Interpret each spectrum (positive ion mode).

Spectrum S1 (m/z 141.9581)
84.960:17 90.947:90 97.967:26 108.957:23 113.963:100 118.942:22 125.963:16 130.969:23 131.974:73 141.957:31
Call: Likely inorganic or metal-containing ion. Confidence 0.80. Observed at 607 s.

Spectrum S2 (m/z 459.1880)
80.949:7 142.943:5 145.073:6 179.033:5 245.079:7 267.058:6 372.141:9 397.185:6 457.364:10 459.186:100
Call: C20H28N4NaO7+; most likely C20H28N4O7 as [M+Na]+. No structure assigned. This ion alone may not settle the call. Confidence 0.84. Observed at 569 s.
Peaks: 459.186 C20H28N4NaO7+ precursor; 397.185 C19H26N4NaO4+; 267.058 C9H12N2NaO6+; 145.073 C7H10N2Na+

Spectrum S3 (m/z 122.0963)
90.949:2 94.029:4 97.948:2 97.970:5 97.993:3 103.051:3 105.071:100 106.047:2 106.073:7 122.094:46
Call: The ion is C8H12N+. A better scan would help confirm this. Confidence 0.96. Observed at 688 s.
Peaks: 105.071 C8H9+

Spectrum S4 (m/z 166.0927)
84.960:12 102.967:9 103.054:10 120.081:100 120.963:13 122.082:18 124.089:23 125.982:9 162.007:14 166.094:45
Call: No confident match or formula. Observed at 209 s.

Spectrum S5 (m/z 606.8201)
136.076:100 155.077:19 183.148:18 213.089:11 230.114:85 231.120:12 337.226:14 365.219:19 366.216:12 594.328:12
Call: Small ions: 136.076 C8H10NO+. Observed at 203 s.

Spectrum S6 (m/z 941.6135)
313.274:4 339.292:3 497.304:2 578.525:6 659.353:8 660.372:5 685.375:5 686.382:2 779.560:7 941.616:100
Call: A weak lead: PI 42:5, C51H89O13P, [M+H]+. Confidence 0.58. Observed at 556 s.
Peaks: 941.616 C51H90O13P+ precursor; 779.560 C45H80O8P+; 659.353 C33H56O11P+; 313.274 C19H37O3+

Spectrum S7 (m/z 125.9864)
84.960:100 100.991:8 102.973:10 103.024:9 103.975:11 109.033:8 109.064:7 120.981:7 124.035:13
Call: Likely calcium adduct ion: CaC3H4NO2+. Confidence 0.65. Observed at 773 s.

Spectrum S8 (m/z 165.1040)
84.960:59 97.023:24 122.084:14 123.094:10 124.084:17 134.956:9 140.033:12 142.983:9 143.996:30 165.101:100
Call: Precursor loses C2H2O to 123.094. Observed at 633 s.

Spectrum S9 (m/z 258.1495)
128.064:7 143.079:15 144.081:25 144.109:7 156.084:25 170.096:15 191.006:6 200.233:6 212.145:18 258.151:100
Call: Small ions: 170.096 C12H12N+, 144.081 C10H10N+. Observed at 258 s.

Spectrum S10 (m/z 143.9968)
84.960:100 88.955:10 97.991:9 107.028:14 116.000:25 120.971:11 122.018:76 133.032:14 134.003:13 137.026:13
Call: Likely inorganic or metal-containing ion. A better scan would help confirm this. Confidence 0.58. Observed at 768 s.

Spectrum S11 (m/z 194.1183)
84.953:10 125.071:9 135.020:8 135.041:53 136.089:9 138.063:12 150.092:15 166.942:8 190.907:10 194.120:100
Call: Small ions: 150.092 C9H12NO+. Observed at 662 s.

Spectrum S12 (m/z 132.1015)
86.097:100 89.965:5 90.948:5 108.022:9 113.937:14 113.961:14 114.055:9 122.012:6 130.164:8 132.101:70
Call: [M+H]+ of C6H13NO2; a weak lead is Leucine, CC(C)CC(N)C(=O)O or something close to it. Class: Carboxylic acids and derivatives. A better scan would help confirm this. Confidence 0.52. Observed at 672 s.
Peaks: 132.101 C6H14NO2+ precursor; 86.097 C5H12N+
Ranked candidates for C6H13NO2 [M+H]+: Leucine, CC(C)CC(N)C(=O)O (0.52); Isoleucine, CCC(C)C(N)C(=O)O (0.05); not listed (0.43)

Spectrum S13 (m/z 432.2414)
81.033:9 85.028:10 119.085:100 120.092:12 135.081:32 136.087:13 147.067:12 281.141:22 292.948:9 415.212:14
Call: The ion is C24H34NO6+. A better scan would help confirm this. Confidence 0.92. Observed at 244 s.
Peaks: 415.212 C24H31O6+; 281.141 C18H19NO2+•; 135.081 C9H11O+; 119.085 C9H11+; 85.028 C4H5O2+; 81.033 C5H5O+

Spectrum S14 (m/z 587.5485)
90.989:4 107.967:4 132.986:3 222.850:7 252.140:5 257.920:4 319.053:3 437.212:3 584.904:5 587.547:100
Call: The ion is C36H72N2NaO2+. This ion alone may not settle the call. Observed at 586 s.

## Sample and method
Species: Escherichia coli
Mass spectrometer: maXis 4G
Study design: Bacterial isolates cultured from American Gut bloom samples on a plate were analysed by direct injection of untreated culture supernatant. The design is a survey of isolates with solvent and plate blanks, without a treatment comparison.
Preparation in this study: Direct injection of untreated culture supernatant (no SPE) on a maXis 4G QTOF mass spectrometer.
Sample: setting: American Gut bloom isolates; method: direct injection, maXis 4G; extract: untreated, no SPE; material: culture supernatant
Data set: AMG Bloom Attack untreated supernatant
Accession: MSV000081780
